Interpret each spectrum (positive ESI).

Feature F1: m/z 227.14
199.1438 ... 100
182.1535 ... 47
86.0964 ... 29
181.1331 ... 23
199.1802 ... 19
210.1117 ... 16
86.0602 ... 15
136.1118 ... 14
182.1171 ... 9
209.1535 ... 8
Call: Fragments with one fitting formula: 136.1118 C9H14N+, 86.0964 C5H12N+, 86.0602 C4H8NO+. Often a marker: 86.0964 (leucine or isoleucine immonium); isomers are possible. RT = 1699 s

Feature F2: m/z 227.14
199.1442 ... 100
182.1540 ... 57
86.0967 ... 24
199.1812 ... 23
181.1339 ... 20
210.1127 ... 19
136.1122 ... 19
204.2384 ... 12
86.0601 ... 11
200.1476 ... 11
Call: Fragments with one fitting formula: 136.1122 C9H14N+, 86.0967 C5H12N+, 86.0601 C4H8NO+. Often a marker: 86.0967 (leucine or isoleucine immonium); isomers are possible. RT = 1711 s

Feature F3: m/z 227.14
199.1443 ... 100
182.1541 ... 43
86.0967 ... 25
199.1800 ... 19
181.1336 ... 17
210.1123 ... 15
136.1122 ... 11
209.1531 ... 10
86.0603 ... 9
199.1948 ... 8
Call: Fragments with one fitting formula: 136.1122 C9H14N+, 86.0967 C5H12N+, 86.0603 C4H8NO+. Often a marker: 86.0967 (leucine or isoleucine immonium); isomers are possible. RT = 1717 s

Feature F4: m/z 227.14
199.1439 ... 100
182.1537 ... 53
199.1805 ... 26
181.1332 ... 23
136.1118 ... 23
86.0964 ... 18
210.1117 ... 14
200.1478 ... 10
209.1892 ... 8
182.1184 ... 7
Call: Fragments with one fitting formula: 136.1118 C9H14N+, 86.0964 C5H12N+. Often a marker: 86.0964 (leucine or isoleucine immonium); isomers are possible. RT = 1720 s

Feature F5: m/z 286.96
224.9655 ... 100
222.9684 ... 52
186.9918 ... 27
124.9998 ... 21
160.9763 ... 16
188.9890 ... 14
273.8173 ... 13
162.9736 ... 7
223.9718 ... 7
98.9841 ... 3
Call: Likely inorganic or metal-containing ion. RT = 1727 s

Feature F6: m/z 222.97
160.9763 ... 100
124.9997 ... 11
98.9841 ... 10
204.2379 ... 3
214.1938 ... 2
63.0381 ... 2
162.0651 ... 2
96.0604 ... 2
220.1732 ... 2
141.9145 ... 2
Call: Probably not a sample metabolite as such: calcium adduct ion, CaC8H6NO2Cl+. RT = 1731 s

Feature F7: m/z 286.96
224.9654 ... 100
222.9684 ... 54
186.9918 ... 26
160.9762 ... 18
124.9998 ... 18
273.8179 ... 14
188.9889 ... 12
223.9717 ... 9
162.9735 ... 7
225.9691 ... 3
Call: Likely inorganic or metal-containing ion. RT = 1732 s

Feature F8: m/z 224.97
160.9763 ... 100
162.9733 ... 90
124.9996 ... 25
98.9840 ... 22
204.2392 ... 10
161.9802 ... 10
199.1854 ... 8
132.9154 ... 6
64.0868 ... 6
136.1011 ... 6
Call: Likely inorganic or metal-containing ion. RT = 1733 s

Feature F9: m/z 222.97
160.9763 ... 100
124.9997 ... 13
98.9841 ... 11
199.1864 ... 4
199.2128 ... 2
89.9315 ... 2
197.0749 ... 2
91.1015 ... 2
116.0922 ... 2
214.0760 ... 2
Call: Probably not a sample metabolite as such: calcium adduct ion, CaC8H6NO2Cl+. RT = 1736 s

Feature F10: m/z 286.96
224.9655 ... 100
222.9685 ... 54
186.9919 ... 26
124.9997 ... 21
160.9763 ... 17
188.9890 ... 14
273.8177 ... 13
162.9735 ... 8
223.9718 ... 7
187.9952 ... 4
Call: Likely inorganic or metal-containing ion. RT = 1737 s

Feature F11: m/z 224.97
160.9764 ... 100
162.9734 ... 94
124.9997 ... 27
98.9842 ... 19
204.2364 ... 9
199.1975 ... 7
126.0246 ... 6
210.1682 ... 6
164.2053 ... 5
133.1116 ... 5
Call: Likely inorganic or metal-containing ion. RT = 1739 s

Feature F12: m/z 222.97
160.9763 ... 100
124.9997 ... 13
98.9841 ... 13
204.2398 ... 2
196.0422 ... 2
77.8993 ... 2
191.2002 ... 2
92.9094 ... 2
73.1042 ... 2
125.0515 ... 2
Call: Probably not a sample metabolite as such: calcium adduct ion, CaC8H6NO2Cl+. RT = 1742 s

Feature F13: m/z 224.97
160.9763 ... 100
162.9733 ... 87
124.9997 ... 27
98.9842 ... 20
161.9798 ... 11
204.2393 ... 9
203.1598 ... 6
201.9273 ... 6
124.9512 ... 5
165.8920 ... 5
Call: Likely inorganic or metal-containing ion. RT = 1744 s

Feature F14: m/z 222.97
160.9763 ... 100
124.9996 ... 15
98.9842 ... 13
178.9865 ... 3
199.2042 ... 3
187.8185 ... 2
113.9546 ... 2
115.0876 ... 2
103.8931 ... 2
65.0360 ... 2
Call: Probably not a sample metabolite as such: calcium adduct ion, CaC8H6NO2Cl+. RT = 1747 s

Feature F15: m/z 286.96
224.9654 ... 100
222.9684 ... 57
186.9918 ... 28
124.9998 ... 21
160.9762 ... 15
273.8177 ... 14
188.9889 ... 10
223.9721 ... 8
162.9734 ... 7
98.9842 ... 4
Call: Likely inorganic or metal-containing ion. RT = 1748 s

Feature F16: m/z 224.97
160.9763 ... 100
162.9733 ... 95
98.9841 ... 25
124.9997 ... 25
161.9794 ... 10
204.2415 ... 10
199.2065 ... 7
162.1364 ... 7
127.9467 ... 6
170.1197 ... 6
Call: Likely inorganic or metal-containing ion. RT = 1749 s

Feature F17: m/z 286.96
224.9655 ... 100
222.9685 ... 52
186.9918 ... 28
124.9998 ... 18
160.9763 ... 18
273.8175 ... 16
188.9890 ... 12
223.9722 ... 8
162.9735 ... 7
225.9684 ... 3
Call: Likely inorganic or metal-containing ion. RT = 1753 s

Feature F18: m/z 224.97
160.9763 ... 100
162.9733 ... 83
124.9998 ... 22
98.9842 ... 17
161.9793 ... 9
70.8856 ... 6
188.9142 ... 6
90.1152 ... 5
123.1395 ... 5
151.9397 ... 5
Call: Likely inorganic or metal-containing ion. RT = 1755 s

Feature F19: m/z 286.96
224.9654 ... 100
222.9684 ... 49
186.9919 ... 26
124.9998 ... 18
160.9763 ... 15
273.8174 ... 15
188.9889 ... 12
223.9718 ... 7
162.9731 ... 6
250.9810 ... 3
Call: Likely inorganic or metal-containing ion. RT = 1756 s

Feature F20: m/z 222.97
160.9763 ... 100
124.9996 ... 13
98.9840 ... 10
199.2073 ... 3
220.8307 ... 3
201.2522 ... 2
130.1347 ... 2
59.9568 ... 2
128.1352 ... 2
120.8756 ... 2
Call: Probably not a sample metabolite as such: calcium adduct ion, CaC8H6NO2Cl+. RT = 1760 s

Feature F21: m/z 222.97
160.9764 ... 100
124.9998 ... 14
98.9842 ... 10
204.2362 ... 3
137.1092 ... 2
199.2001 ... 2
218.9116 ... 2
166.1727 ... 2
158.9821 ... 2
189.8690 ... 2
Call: Probably not a sample metabolite as such: calcium adduct ion, CaC8H6NO2Cl+. RT = 1763 s

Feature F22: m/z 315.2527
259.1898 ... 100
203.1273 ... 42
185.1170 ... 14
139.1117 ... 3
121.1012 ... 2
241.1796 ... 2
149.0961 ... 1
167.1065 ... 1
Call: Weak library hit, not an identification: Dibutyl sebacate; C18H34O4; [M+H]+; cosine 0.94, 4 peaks. RT = 1782 s

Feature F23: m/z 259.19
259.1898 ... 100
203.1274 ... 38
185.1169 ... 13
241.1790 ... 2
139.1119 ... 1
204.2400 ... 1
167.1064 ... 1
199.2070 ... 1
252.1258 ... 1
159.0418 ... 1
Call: Unassigned. RT = 1784 s

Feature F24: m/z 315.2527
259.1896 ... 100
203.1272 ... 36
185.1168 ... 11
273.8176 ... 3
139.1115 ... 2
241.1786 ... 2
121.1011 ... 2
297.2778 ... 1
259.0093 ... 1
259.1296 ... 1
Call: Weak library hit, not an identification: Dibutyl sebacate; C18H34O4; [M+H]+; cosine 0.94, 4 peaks. RT = 1788 s

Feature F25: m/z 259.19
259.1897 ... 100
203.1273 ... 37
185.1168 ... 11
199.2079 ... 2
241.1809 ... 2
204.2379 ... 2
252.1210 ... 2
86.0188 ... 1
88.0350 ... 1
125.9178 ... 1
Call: Not annotated. RT = 1789 s

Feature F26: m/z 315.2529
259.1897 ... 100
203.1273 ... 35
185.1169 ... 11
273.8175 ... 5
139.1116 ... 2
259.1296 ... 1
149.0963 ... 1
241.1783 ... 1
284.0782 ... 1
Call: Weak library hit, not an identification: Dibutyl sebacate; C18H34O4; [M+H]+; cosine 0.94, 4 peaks. RT = 1793 s

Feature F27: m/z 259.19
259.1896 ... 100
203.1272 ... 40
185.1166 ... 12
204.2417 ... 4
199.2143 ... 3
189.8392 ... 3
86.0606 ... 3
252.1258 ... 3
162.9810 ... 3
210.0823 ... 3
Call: Unassigned. RT = 1794 s

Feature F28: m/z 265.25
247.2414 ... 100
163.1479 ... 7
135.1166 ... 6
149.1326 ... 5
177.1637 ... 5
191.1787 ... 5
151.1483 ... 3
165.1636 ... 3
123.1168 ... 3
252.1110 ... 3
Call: No annotation. RT = 1796 s

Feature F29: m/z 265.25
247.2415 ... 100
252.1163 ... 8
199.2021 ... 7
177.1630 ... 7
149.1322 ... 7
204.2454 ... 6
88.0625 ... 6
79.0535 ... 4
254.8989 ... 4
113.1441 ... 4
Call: Not annotated. RT = 1804 s

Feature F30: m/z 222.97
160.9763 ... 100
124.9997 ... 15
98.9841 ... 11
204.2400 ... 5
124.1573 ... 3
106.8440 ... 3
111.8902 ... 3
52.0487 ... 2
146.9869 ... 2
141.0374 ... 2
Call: Probably not a sample metabolite as such: calcium adduct ion, CaC8H6NO2Cl+. RT = 1810 s

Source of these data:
Study organism: Bacteria
Instrument: LTQ Orbitrap
Preparation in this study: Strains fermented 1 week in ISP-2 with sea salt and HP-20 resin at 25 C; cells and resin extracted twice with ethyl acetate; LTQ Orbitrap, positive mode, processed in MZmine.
This injection: material: fermentation extract (cells and resin, ethyl acetate); medium: ISP-2 broth with sea salt; strain: isolate KP125; method: LTQ Orbitrap positive mode
Project: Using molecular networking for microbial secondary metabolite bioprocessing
Tags: Actinomycetes, Bacillus
Repository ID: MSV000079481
